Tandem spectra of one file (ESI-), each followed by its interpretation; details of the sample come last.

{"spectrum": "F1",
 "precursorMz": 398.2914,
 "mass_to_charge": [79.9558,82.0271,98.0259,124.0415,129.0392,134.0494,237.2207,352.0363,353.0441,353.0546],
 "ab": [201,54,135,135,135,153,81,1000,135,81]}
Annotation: Ion formula probably C22H40NO5-. A better scan would help confirm this. Much of the strong signal is not assigned to this ion. Retention time: 2.8 min.

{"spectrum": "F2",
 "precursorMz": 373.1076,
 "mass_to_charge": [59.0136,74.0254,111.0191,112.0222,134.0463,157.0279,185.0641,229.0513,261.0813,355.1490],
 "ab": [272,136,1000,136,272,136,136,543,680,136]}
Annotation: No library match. Tentative formulas, best first: C15H21N2O7S-, score 0.38. Small ions: 111.0191 C4H3N2O2-, 74.0254 C2H4NO2-, 59.0136 C2H3O2-. Retention time: 2.8 min.

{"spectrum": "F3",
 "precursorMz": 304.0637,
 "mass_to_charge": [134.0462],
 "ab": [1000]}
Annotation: Ion formula probably C10H13ClN5O4-. The selected precursor is its M+2 isotope peak. Retention time: 2.8 min.

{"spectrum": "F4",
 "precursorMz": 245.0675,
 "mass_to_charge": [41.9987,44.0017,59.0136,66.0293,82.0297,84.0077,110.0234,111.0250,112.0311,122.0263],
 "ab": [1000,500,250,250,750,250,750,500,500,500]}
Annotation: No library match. Tentative formulas, best first: C11H9N4O3-, score 0.71. If right, neutral C11H10N4O3, [M-H]-. Assuming C11H9N4O3-: main product ions: 82.0297 C4H4NO-, 59.0136 C2H3O2-, 41.9987 CNO-. Retention time: 2.7 min.

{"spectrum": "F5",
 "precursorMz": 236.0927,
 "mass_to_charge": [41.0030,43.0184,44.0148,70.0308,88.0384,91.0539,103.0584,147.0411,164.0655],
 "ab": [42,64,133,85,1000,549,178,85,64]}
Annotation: The ion is C12H14NO4-. A better scan would help confirm this. Much of the strong signal is not assigned to this ion. Retention time: 2.8 min.

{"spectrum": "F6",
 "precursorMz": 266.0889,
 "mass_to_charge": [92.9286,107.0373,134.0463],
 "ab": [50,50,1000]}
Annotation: [M-H]- of C10H13N5O4, probably Adenosine, Nc1ncnc2c1ncn2C1OC(CO)C(O)C1O. Retention time: 2.8 min.
Possible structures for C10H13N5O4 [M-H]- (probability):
Adenosine, Nc1ncnc2c1ncn2C1OC(CO)C(O)C1O (0.78)
something else (0.22)
Annotated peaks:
m/z 134.0463 C5H4N5- deprotonated adenine

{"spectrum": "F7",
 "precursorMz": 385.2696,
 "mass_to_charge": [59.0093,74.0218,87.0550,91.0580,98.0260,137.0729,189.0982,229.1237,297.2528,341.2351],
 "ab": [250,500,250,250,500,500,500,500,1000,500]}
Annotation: Ion formula probably C20H37N2O5-. A better scan would help confirm this. The spectrum may be mixed. Retention time: 2.9 min.

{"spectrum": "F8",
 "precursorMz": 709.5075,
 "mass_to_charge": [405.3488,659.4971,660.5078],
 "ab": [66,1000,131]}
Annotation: Ion formula probably C37H75ClN2O6P-. Another ion of the same compound would help confirm this. Retention time: 2.8 min.

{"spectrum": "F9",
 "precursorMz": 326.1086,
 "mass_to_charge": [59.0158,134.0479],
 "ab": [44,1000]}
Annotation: [M+CH3COO]- of C10H13N5O4, probably Adenosine, Nc1ncnc2c1ncn2C1OC(CO)C(O)C1O. Retention time: 2.8 min.
Possible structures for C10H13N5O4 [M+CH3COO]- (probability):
Adenosine, Nc1ncnc2c1ncn2C1OC(CO)C(O)C1O (0.72)
something else (0.28)

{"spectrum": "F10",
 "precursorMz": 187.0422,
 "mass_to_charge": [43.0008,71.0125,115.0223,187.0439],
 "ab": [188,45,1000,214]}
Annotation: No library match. Tentative formulas, best first: C8H11O3S-, score 0.40. Retention time: 2.7 min.

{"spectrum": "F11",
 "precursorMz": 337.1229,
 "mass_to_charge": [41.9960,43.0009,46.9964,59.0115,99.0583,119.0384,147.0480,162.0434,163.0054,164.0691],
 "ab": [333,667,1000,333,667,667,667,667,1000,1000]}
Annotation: Likely formula C16H22N2O4S ([M-H]-, ion C16H21N2O4S-). Much of the strong signal is not assigned to this ion. Retention time: 2.9 min.

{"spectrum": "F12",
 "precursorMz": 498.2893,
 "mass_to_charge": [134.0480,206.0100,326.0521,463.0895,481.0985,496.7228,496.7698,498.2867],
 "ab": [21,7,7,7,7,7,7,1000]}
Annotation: Ion formula probably C26H44NO6S-. A better scan would help confirm this. Retention time: 2.9 min.

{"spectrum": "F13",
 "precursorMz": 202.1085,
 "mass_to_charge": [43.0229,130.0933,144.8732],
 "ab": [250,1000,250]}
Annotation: Ion formula probably C9H16NO4-. Much of the strong signal is not assigned to this ion. Retention time: 2.8 min.

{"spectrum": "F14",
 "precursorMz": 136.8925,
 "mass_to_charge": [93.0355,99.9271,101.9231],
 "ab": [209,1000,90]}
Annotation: Likely inorganic or metal-containing ion. Retention time: 2.7 min.

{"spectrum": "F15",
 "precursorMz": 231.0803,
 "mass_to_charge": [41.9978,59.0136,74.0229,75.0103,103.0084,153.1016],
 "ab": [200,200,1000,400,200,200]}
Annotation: Likely formula C9H16N2O3S ([M-H]-, ion C9H15N2O3S-). Much of the strong signal is not assigned to this ion. The spectrum may be mixed. Retention time: 2.7 min.

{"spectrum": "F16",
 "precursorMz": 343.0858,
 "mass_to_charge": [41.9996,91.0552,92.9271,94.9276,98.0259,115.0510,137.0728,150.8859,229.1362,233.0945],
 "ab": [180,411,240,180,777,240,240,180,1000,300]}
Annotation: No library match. No confident formula. Small ions: 115.0510 C4H7N2O2-, 91.0552 C7H7-. Retention time: 2.8 min.

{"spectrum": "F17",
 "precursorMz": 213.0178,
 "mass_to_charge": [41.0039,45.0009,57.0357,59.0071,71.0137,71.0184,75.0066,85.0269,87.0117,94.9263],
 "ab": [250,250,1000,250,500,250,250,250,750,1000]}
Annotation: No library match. No confident formula. Small ions: 71.0137 C3H3O2-, 41.0039 C2HO-. Retention time: 2.8 min.

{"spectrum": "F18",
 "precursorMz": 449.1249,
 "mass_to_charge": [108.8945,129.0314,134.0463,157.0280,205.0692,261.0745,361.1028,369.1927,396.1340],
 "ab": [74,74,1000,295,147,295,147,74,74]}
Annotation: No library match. No confident formula. Retention time: 2.8 min.

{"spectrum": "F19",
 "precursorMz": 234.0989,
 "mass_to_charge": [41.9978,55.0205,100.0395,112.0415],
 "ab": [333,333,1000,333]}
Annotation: Ion formula probably C9H16NO6-. A better scan would help confirm this. Retention time: 2.7 min.
Possible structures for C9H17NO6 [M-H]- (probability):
Methyl 2-acetamido-2-deoxy-glucopyranoside, COC1OC(CO)C(O)C(O)C1NC(C)=O (0.12)
CC(=O)NC1C(O)OC(CCO)C(O)C1O (0.08)
COC1C(O)C(CO)OC(O)C1NC(C)=O (0.06)
COCC1OC(O)C(NC(C)=O)C(O)C1O (0.05)
COC(C(O)CO)C(O)C(C=O)NC(C)=O (0.03)
something else (0.66)
Annotated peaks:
m/z 41.9978 CNO- (C8H16O5 lost)
m/z 100.0395 C4H6NO2- (C5H10O4 lost)

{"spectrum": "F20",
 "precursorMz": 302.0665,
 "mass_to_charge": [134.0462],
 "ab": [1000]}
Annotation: Likely Adenosine, Nc1ncnc2c1ncn2C1OC(CO)C(O)C1O or a close isomer (C10H13N5O4, [M+Cl]-). Retention time: 2.8 min.
Possible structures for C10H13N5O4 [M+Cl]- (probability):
Adenosine, Nc1ncnc2c1ncn2C1OC(CO)C(O)C1O (0.22)
2-(hydroxymethyl)-5-(2-imino-1H-purin-9-yl)oxolane-3,4-diol, N=c1nc2c(c[nH]1)ncn2C1OC(CO)C(O)C1O (0.04)
something else (0.74)

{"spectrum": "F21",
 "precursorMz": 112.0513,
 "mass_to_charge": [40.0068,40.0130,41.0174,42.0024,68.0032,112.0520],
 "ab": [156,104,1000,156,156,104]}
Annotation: The ion is C4H6N3O-. A better scan would help confirm this. Much of the strong signal is not assigned to this ion. Retention time: 2.7 min.

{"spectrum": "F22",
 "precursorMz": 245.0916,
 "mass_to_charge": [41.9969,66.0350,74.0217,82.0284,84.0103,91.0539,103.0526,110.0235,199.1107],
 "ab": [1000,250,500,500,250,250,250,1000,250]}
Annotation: Ion formula probably C13H13N2O3-. A better scan would help confirm this. Retention time: 2.7 min.

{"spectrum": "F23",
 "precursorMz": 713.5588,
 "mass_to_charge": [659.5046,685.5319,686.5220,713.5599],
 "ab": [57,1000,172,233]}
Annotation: Ion formula probably C40H78N2O6P-. Another ion of the same compound would help confirm this. Retention time: 2.9 min.
Annotated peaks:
m/z 685.5319 C38H74N2O6P- (C2H4 lost)
m/z 713.5599 precursor

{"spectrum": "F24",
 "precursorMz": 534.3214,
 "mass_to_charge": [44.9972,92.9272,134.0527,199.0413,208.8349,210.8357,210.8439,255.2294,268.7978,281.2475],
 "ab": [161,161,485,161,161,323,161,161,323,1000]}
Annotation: The ion is C26H49NO8P-. A better scan would help confirm this. Much of the strong signal is not assigned to this ion. Retention time: 2.7 min.

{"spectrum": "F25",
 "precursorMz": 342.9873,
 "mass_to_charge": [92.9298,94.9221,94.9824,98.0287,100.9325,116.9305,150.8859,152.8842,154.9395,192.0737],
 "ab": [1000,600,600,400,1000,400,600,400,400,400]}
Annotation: Likely inorganic or metal-containing ion. Retention time: 2.7 min.

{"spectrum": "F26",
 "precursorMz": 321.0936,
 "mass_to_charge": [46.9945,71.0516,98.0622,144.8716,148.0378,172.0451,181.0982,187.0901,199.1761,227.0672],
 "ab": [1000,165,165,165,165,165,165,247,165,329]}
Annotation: The ion is C12H21N2O4S2-. A better scan would help confirm this. Retention time: 2.8 min.

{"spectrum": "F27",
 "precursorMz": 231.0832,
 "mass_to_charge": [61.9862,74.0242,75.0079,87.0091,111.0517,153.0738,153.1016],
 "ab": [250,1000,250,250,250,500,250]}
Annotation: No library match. No confident formula. Small ions: 87.0091 C3H3O3-, 75.0079 C2H3O3-. The spectrum may be mixed. Retention time: 2.8 min.

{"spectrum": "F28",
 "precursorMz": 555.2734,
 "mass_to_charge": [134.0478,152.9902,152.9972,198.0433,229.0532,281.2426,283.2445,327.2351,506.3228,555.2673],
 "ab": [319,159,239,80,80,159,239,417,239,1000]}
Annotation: The ion is C28H44O9P-. Retention time: 2.9 min.

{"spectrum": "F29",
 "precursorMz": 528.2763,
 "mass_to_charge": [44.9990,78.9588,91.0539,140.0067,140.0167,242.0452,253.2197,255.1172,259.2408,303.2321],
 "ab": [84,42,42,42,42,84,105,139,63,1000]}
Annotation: Ion formula probably C26H43NO8P-. A better scan would help confirm this. Retention time: 2.8 min.
Possible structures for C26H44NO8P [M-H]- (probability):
CCCCCC=CCC=CCC=CCC=CCCCC(=O)OC(COC=O)COP(=O)(O)OCCN (in silico) (0.08)
CCCCCC=CCC=CCC=CCC=CCCCC(=O)OCC(COP(=O)(O)OCCN)OC=O (in silico) (0.04)
something else (0.88)
Annotated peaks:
m/z 44.9990 CHO2-
m/z 78.9588 O3P-
m/z 242.0452 C13H8NO4-
m/z 255.1172 C20H15-
m/z 259.2408 C19H31-
m/z 303.2321 C20H31O2-

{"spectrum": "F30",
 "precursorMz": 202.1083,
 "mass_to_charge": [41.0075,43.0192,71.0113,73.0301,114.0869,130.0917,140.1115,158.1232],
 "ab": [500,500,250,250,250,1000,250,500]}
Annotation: The ion is C9H16NO4-. A better scan would help confirm this. Much of the strong signal is not assigned to this ion. Retention time: 2.9 min.

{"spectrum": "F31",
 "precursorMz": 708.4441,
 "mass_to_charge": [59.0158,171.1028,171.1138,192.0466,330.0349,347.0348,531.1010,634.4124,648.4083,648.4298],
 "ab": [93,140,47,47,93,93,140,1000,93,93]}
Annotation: Ion formula probably C35H67NO11P-. Another ion of the same compound would help confirm this. Retention time: 2.7 min.

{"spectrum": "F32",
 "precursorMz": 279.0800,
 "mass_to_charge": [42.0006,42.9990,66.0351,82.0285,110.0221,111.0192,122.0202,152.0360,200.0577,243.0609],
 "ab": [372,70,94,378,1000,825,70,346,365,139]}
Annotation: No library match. No confident formula. Small ions: 111.0192 C4H3N2O2-, 66.0351 C4H4N-. The spectrum may be mixed. Retention time: 2.9 min.

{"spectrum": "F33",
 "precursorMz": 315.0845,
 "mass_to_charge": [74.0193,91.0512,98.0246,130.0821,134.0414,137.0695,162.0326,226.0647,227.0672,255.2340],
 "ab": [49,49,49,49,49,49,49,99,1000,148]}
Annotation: Ion formula probably C17H15O6-. A better scan would help confirm this. Much of the strong signal is not assigned to this ion. Retention time: 2.8 min.

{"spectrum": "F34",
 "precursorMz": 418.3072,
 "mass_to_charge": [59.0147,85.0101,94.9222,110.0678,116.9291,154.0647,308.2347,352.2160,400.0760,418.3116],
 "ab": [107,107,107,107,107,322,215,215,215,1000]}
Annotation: Ion formula probably C22H45NO4P-. Another ion of the same compound would help confirm this. Retention time: 2.9 min.

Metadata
Organism: Homo sapiens
Mass spectrometer: ABI Sciex 6600 TripleTOF
Preparation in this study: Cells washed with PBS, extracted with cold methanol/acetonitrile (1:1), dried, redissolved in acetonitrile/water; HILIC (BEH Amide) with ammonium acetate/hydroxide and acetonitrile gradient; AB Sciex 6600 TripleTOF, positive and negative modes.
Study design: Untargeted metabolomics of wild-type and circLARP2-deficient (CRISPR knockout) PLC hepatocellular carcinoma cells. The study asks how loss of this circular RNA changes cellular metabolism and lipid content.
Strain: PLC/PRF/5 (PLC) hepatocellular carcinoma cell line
Genotype: circLARP2 knockout
Material: Cultured cells
Run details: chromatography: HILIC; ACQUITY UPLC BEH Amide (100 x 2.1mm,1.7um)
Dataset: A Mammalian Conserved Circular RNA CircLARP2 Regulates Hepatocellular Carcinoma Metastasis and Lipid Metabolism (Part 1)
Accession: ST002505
